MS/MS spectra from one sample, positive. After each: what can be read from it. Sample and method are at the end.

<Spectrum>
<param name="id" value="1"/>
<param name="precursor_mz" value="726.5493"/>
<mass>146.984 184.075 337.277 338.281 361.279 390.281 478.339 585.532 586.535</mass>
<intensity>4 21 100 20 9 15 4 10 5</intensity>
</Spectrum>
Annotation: Composition C41H77NO7P+; not identified further. This scan alone may not settle the call. Retention time: 606 s.
Peaks: 146.984 C4H4O4P+; 184.075 C12H10NO+; 390.281 C27H36NO+; 586.535 C35H73NO3P+

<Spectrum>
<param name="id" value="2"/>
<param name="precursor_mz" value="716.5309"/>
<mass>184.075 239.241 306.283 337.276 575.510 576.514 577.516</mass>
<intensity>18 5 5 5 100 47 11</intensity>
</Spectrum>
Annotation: Ion formula probably C40H76O8P+. What was isolated is the M+1 isotope of that ion. Retention time: 590 s.

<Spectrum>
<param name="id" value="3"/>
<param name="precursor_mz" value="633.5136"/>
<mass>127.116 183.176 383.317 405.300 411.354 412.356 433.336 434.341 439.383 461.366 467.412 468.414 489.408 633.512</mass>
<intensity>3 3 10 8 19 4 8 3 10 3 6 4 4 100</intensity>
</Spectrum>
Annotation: Ion formula probably C39H69O6+. This scan alone may not settle the call. Retention time: 595 s.

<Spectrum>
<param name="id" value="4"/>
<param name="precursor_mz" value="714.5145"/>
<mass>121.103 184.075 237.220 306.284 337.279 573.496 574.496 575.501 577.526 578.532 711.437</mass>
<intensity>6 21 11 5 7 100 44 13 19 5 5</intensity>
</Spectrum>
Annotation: Composition C39H73NO8P+; not identified further. Retention time: 636 s.

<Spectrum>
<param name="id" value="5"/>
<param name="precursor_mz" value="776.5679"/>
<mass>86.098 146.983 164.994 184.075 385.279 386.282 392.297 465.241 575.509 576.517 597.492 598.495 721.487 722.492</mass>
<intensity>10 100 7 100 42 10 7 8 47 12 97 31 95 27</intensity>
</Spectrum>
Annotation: Ion formula probably C45H79NO7P+. Retention time: 632 s.
Peaks: 86.098 C5H12N+; 164.994 C4H6O5P+; 184.075 C12H10NO+; 392.297 C27H38NO+; 465.241 C25H38O6P+

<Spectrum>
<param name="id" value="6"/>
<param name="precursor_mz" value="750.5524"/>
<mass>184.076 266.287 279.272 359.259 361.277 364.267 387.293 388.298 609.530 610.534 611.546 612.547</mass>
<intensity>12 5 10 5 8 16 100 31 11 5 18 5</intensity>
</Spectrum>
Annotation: Ion formula probably C41H77NNaO9+. Another ion of the same compound would help confirm this. Retention time: 604 s.
Peaks: 184.076 C12H10NO+; 364.267 C18H38NO6+

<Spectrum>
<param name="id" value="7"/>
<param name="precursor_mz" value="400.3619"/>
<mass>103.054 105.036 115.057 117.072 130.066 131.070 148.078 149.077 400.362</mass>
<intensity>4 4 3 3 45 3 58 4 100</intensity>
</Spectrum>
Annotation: Low-mass fragments fit 130.066 C9H8N+, 103.054 C8H7+. Commonly read as 130.066 (indole methylene), though other structures fit. Formula: undetermined. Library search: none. Retention time: 608 s.

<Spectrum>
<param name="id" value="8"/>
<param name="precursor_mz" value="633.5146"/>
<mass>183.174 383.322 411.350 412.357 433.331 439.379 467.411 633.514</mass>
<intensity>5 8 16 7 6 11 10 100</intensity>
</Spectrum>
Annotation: Ion formula probably C39H69O6+. This scan alone may not settle the call. Retention time: 586 s.
Peaks: 183.174 C12H23O+; 411.350 C25H47O4+; 433.331 C27H45O4+; 439.379 C27H51O4+; 467.411 C29H55O4+; 633.514 precursor

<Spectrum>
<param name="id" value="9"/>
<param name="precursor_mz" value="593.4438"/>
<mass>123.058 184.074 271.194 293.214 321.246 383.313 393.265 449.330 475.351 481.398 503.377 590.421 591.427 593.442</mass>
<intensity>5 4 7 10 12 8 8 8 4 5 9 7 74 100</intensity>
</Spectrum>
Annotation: Ion formula probably C33H62NaO7+. This scan alone may not settle the call. Retention time: 619 s.

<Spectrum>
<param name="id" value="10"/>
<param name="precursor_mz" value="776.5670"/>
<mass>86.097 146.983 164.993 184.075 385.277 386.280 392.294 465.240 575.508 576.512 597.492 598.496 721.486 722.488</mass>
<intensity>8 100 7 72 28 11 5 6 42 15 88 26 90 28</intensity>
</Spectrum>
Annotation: Ion formula probably C45H79NO7P+. Retention time: 637 s.
Peaks: 86.097 C5H12N+; 146.983 C4H4O4P+; 184.075 C12H10NO+; 465.240 C25H38O6P+

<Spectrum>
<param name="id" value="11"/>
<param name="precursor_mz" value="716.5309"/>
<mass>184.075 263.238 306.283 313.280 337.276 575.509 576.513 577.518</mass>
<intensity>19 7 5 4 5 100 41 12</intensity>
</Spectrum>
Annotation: Ion formula probably C40H76O8P+. What was isolated is the M+1 isotope of that ion. Retention time: 591 s.

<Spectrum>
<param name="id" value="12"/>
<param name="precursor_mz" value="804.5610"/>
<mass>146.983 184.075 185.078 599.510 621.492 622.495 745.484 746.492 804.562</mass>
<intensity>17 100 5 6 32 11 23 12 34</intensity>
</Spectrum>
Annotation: Likely the lipid PC 38:7 (C46H78NO8P, [M+H]+). This scan alone may not settle the call. Retention time: 604 s.
Peaks: 184.075 C12H10NO+; 745.484 C43H70O8P+; 804.562 precursor

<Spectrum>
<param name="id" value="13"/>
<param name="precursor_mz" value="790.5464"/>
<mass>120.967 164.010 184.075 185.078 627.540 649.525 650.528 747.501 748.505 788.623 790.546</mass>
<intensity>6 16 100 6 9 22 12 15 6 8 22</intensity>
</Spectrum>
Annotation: Ion formula probably C45H77NO8P+. Retention time: 630 s.
Peaks: 164.010 C4H7NO4P+; 184.075 C12H10NO+; 627.540 C41H71O4+; 649.525 C43H69O4+; 650.528 C39H73NO4P+; 747.501 C43H72O8P+; 790.546 precursor

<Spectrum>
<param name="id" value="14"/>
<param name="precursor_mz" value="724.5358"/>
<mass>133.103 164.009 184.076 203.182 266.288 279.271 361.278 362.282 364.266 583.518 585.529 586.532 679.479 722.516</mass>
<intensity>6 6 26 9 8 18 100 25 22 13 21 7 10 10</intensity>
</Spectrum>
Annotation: Ion formula probably C39H75NNaO9+. Another ion of the same compound would help confirm this. Retention time: 596 s.
Peaks: 184.076 C12H10NO+; 279.271 C19H35O+; 364.266 C25H34NO+; 679.479 C37H68NaO9+

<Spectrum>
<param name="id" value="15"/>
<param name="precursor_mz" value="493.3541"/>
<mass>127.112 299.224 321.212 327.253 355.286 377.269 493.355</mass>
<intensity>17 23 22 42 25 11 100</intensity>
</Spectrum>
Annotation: C27H50NaO6+; most likely C27H50O6 as [M+Na]+. No structure assigned. This scan alone may not settle the call. Retention time: 620 s.
Peaks: 127.112 C8H15O+; 299.224 C17H31O4+; 355.286 C21H39O4+; 377.269 C21H38NaO4+; 493.355 precursor

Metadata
Source given for the study: food metagenome
Mass spectrometer: maXis
Study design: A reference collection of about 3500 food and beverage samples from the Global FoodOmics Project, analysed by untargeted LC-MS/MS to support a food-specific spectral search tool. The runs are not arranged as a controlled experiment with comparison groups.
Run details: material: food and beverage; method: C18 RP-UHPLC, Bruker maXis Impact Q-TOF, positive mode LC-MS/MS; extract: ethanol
Data set: Global Foodomics dataset 3500
MassIVE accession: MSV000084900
